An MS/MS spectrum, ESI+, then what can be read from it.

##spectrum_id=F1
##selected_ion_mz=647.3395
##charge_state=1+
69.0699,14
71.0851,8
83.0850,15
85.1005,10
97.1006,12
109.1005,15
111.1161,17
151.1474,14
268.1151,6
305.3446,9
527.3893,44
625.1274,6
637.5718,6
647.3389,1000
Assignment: Small ions: 151.1474 C11H19+, 111.1161 C8H15+, 109.1005 C8H13+, 97.1006 C7H13+, 85.1005 C6H13+, 83.0850 C6H11+, 71.0851 C5H11+, 69.0699 C5H9+. Formula: undetermined. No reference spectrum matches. RT 12.6 min.

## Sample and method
Source given for the study: environmental samples
Acquired on: LTQ Orbitrap Elite
Preparation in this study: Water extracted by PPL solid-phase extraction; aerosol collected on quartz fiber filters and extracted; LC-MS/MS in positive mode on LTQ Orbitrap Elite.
Setting: coastal air
Material: aerosol
Latitude and longitude as deposited: 32.58 N, 117.13 W
Method: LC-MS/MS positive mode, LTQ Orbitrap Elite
Site: Imperial Beach
Dataset: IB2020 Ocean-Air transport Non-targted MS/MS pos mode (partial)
